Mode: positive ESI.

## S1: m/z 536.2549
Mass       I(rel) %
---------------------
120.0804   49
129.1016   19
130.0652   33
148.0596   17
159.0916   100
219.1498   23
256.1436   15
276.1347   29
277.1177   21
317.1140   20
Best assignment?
By mass alone: 159.0916 C10H11N2+, 130.0652 C9H8N+. Often a marker: 159.0916 (tryptophan immonium), 130.0652 (indole methylene); isomers are possible. Formula candidates: C25H38N5O6S+ (89% of fragment height). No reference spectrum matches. RT 210 s.

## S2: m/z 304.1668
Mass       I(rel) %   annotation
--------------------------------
72.0818    10
131.0802   7
132.0808   7          C9H10N+
144.0803   16         C10H10N+
146.0594   47         C9H8NO+
146.1175   7          C7H16NO2+
159.0914   17         C10H11N2+
188.0706   100        C11H10NO2+
189.0727   10
205.0965   9          C11H13N2O2+ (C5H9NO lost)
What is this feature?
Tentatively Val-trp, CC(C)C(N)C(=O)NC(Cc1c[nH]c2ccccc12)C(=O)O or a related isomer (C16H21N3O3, [M+H]+). Class: Carboxylic acids and derivatives. RT 157 s.
Ranked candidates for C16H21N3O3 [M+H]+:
- Val-trp, CC(C)C(N)C(=O)NC(Cc1c[nH]c2ccccc12)C(=O)O: 0.62
- 2-(2-aminopentanoylamino)-3-(1H-indol-3-yl)propanoic acid, CCCC(N)C(=O)NC(Cc1c[nH]c2ccccc12)C(=O)O: 0.07
- tryptophylvaline, CC(C)C(NC(=O)C(N)Cc1c[nH]c2ccccc12)C(=O)O: 0.04
- not listed: 0.27

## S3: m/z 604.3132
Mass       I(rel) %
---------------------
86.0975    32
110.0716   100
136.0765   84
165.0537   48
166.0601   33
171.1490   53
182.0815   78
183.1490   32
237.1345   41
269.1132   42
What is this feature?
No formula scored well. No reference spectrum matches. RT 226 s.

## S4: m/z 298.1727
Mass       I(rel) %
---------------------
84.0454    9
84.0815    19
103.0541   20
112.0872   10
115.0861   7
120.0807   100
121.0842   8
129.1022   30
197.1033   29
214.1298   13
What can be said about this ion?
By mass alone: 115.0861 C5H11N2O+, 84.0815 C5H10N+. Often a marker: 84.0815 (lysine or pipecolate immonium); isomers are possible. No formula scored well. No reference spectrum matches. RT 178 s.

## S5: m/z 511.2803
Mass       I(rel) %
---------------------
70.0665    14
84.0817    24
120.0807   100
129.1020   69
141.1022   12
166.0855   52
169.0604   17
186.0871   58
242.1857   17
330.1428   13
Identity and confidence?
By mass alone: 169.0604 C7H9N2O3+, 141.1022 C7H13N2O+. No formula scored well. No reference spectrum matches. RT 182 s.

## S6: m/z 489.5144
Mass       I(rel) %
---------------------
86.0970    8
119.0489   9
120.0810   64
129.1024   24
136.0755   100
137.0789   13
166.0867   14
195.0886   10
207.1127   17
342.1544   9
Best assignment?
By mass alone: 86.0970 C5H12N+. No formula scored well. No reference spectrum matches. RT 225 s.

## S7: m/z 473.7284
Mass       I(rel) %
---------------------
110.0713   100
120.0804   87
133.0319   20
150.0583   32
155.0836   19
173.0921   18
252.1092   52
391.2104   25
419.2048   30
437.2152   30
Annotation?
By mass alone: 173.0921 C7H13N2O3+. No formula scored well. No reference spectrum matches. RT 199 s.

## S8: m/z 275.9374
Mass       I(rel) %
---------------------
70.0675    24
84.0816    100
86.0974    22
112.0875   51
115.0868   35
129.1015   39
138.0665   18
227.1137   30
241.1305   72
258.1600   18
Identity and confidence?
No formula scored well. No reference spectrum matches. RT 180 s.

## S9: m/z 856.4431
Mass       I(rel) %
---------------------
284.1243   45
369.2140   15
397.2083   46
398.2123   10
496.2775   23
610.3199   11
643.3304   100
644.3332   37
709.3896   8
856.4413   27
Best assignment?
C37H62N9O14+; most likely C37H61N9O14 as [M+H]+. No structure assigned. Class: Carboxylic acids and derivatives. RT 185 s.
Ranked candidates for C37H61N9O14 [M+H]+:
- CCC(C)C(NC(=O)C(CCC(=O)O)NC(=O)CNC(=O)C1CCCN1C(=O)C(NC(=O)C(N)CC(N)=O)C(C)C)C(=O)NC(C(=O)NC(CCC(=O)O)C(=O)O)C(C)C (in silico): 0.07
- CC(C)CC(NC(=O)C(CCC(=O)O)NC(=O)CNC(=O)C1CCCN1C(=O)C(NC(=O)C(N)CC(N)=O)C(C)C)C(=O)NC(C(=O)NC(CCC(=O)O)C(=O)O)C(C)C (in silico): 0.04
- not listed: 0.89

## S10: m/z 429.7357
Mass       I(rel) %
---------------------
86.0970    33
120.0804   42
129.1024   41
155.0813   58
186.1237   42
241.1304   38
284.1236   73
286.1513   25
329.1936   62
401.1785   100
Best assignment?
By mass alone: 86.0970 C5H12N+. Often a marker: 86.0970 (leucine or isoleucine immonium); isomers are possible. No formula scored well. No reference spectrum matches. RT 185 s.

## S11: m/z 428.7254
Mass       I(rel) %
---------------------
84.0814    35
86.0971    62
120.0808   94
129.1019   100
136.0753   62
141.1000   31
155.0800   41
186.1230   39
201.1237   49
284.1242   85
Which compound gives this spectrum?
By mass alone: 86.0971 C5H12N+, 84.0814 C5H10N+. Often a marker: 86.0971 (leucine or isoleucine immonium), 84.0814 (lysine or pipecolate immonium); isomers are possible. No formula scored well. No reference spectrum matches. RT 187 s.

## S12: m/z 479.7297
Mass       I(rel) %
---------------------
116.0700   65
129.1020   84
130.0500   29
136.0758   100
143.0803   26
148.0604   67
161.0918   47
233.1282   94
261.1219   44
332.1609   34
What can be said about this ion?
By mass alone: 161.0918 C6H13N2O3+, 136.0758 C8H10NO+, 130.0500 C5H8NO3+, 116.0700 C5H10NO2+. Often a marker: 136.0758 (tyrosine immonium); isomers are possible. No formula scored well. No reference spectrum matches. RT 152 s.

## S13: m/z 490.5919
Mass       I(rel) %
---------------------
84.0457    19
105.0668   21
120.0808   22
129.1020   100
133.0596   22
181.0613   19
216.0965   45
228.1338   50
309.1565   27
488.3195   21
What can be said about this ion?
No formula scored well. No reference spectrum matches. RT 157 s.

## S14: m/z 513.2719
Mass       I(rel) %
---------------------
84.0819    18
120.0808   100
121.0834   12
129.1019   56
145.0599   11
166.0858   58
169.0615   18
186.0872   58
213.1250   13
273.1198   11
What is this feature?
No formula scored well. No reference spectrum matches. RT 168 s.

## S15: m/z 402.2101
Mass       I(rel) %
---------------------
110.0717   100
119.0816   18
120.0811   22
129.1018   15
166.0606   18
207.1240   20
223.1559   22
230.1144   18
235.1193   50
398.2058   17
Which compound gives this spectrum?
By mass alone: 119.0816 C4H11N2O2+. No formula scored well. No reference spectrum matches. RT 190 s.

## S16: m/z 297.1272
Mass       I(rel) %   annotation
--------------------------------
84.0807    15         C5H10N+
86.0987    7
103.0534   13         C8H7+
110.0719   21
112.0878   11
120.0809   100
129.1031   21
130.0683   7          C6H12NS+
136.0760   17         C8H10NO+
287.1519   12
What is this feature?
Tentatively H-Phe-Met-OH, CSCCC(NC(=O)C(N)Cc1ccccc1)C(=O)O or a related isomer (C14H20N2O3S, [M+H]+). RT 167 s.
Ranked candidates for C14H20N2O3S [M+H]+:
- H-Phe-Met-OH, CSCCC(NC(=O)C(N)Cc1ccccc1)C(=O)O: 0.67
- not listed: 0.33

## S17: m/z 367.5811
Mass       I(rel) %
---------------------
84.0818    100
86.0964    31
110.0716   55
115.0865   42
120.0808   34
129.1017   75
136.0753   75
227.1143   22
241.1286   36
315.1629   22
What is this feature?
By mass alone: 115.0865 C5H11N2O+, 86.0964 C5H12N+. Often a marker: 86.0964 (leucine or isoleucine immonium); isomers are possible. No formula scored well. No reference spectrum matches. RT 182 s.

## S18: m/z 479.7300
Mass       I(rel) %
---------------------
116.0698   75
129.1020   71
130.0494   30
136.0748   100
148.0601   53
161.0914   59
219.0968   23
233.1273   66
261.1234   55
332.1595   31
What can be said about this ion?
By mass alone: 161.0914 C6H13N2O3+, 130.0494 C5H8NO3+, 116.0698 C5H10NO2+. No formula scored well. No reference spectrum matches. RT 151 s.

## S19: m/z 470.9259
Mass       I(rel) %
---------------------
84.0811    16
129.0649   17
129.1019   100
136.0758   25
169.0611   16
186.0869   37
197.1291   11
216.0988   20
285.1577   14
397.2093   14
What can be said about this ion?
By mass alone: 136.0758 C8H10NO+, 84.0811 C5H10N+. Often a marker: 136.0758 (tyrosine immonium), 84.0811 (lysine or pipecolate immonium); isomers are possible. No formula scored well. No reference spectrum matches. RT 169 s.

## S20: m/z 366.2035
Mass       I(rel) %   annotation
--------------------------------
84.0815    7          C5H10N+
86.0970    41         C5H12N+
110.0699   9
120.0804   31
128.1060   10
129.1031   12
136.0764   13         C8H10NO+
166.0851   11
173.1285   100        C8H17N2O2+
174.1308   10
Best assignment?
Tentatively Ser-Leu-Phe, CC(C)CC(NC(=O)C(N)CO)C(=O)NC(Cc1ccccc1)C(=O)O or a related isomer (C18H27N3O5, [M+H]+). Class: Polypeptides. RT 195 s.
Ranked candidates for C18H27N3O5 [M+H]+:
- Ser-Leu-Phe, CC(C)CC(NC(=O)C(N)CO)C(=O)NC(Cc1ccccc1)C(=O)O: 0.26
- Ser-Ile-Phe, CCC(C)C(NC(=O)C(N)CO)C(=O)NC(Cc1ccccc1)C(=O)O: 0.07
- not listed: 0.67

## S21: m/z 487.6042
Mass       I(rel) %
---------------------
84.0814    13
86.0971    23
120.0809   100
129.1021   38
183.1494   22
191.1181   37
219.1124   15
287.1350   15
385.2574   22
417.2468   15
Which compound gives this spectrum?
By mass alone: 86.0971 C5H12N+, 84.0814 C5H10N+. Often a marker: 86.0971 (leucine or isoleucine immonium); isomers are possible. No formula scored well. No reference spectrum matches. RT 219 s.

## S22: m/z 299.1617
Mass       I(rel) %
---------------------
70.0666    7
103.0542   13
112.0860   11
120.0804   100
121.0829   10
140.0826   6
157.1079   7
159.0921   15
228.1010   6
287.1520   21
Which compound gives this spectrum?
By mass alone: 157.1079 C6H13N4O+, 103.0542 C8H7+. Formula candidates: C15H19N6O+ (68% of fragment height). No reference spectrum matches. RT 171 s.

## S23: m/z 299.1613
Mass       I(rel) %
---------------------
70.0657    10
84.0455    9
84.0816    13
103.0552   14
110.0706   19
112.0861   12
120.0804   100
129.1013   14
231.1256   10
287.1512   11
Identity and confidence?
By mass alone: 112.0861 C5H10N3+, 110.0706 C5H8N3+, 70.0657 C4H8N+. Often a marker: 110.0706 (histidine immonium); isomers are possible. No formula scored well. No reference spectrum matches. RT 162 s.

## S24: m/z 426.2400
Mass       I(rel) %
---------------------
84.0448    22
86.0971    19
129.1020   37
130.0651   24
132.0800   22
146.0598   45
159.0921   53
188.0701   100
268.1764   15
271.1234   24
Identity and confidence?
By mass alone: 159.0921 C10H11N2+, 132.0800 C9H10N+, 130.0651 C9H8N+, 86.0971 C5H12N+, 84.0448 C4H6NO+. Often a marker: 159.0921 (tryptophan immonium), 130.0651 (indole methylene), 86.0971 (leucine or isoleucine immonium); isomers are possible. No formula scored well. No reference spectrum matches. RT 191 s.

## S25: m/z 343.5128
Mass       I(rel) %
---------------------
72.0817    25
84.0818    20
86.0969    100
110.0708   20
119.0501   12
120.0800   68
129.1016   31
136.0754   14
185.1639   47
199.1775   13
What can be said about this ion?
By mass alone: 110.0708 C5H8N3+, 86.0969 C5H12N+. Often a marker: 110.0708 (histidine immonium), 86.0969 (leucine or isoleucine immonium); isomers are possible. No formula scored well. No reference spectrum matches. RT 195 s.

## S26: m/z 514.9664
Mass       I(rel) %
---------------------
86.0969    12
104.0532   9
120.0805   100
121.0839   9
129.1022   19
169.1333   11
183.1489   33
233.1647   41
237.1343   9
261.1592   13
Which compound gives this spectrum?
By mass alone: 86.0969 C5H12N+. No formula scored well. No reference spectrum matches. RT 214 s.

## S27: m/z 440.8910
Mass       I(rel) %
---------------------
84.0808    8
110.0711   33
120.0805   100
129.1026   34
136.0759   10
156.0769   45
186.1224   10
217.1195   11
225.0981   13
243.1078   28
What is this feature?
By mass alone: 136.0759 C8H10NO+, 110.0711 C5H8N3+, 84.0808 C5H10N+. Often a marker: 110.0711 (histidine immonium); isomers are possible. No formula scored well. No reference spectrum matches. RT 159 s.

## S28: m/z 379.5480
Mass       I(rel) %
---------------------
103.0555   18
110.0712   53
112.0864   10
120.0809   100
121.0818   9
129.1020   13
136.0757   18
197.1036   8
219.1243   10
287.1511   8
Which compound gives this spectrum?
By mass alone: 136.0757 C8H10NO+, 112.0864 C5H10N3+, 110.0712 C5H8N3+. Often a marker: 136.0757 (tyrosine immonium), 110.0712 (histidine immonium); isomers are possible. No formula scored well. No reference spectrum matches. RT 200 s.

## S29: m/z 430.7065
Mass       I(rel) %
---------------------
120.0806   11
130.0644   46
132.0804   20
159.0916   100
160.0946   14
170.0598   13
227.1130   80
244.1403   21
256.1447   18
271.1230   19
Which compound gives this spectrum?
By mass alone: 159.0916 C10H11N2+, 132.0804 C9H10N+, 130.0644 C9H8N+. Often a marker: 159.0916 (tryptophan immonium), 130.0644 (indole methylene); isomers are possible. No formula scored well. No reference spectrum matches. RT 209 s.

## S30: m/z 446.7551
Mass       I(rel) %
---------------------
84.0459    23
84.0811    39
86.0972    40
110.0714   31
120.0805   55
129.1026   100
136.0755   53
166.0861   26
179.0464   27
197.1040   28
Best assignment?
By mass alone: 86.0972 C5H12N+, 84.0811 C5H10N+. Often a marker: 86.0972 (leucine or isoleucine immonium), 84.0811 (lysine or pipecolate immonium); isomers are possible. No formula scored well. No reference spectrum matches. RT 180 s.

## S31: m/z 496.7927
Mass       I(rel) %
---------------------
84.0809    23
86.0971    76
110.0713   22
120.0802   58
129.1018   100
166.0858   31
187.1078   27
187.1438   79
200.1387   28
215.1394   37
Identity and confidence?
By mass alone: 110.0713 C5H8N3+, 86.0971 C5H12N+, 84.0809 C5H10N+. Often a marker: 110.0713 (histidine immonium), 86.0971 (leucine or isoleucine immonium), 84.0809 (lysine or pipecolate immonium); isomers are possible. No formula scored well. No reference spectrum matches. RT 209 s.

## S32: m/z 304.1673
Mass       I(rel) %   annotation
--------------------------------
86.0963    14         C5H12N+
110.0711   26         C5H8N3+
130.0639   16
132.0807   39         C9H10N+
144.0809   30         C10H10N+
146.0598   29         C9H8NO+
146.1167   21         C7H16NO2+
159.0912   100        C10H11N2+
170.0586   18
188.0704   56         C11H10NO2+
Annotation?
Tentatively Val-trp, CC(C)C(N)C(=O)NC(Cc1c[nH]c2ccccc12)C(=O)O or a related isomer (C16H21N3O3, [M+H]+). Class: Carboxylic acids and derivatives. RT 158 s.
Ranked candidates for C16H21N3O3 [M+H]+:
- Val-trp, CC(C)C(N)C(=O)NC(Cc1c[nH]c2ccccc12)C(=O)O: 0.58
- 2-(2-aminopentanoylamino)-3-(1H-indol-3-yl)propanoic acid, CCCC(N)C(=O)NC(Cc1c[nH]c2ccccc12)C(=O)O: 0.07
- tryptophylvaline, CC(C)C(NC(=O)C(N)Cc1c[nH]c2ccccc12)C(=O)O: 0.04
- not listed: 0.31

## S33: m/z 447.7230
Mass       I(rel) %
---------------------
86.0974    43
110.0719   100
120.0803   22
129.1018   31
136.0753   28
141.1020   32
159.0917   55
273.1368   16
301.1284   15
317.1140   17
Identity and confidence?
By mass alone: 159.0917 C10H11N2+. Often a marker: 159.0917 (tryptophan immonium); isomers are possible. No formula scored well. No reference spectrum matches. RT 196 s.

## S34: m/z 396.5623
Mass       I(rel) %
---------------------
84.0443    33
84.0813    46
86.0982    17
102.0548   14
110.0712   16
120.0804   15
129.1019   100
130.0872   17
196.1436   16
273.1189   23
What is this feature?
By mass alone: 110.0712 C5H8N3+, 102.0548 C4H8NO2+, 84.0813 C5H10N+, 84.0443 C4H6NO+. Often a marker: 110.0712 (histidine immonium), 84.0813 (lysine or pipecolate immonium), 84.0443 (glutamate or glutamine fragment); isomers are possible. No formula scored well. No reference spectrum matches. RT 148 s.

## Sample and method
Organism: Mus musculus
MS platform: impact
Method: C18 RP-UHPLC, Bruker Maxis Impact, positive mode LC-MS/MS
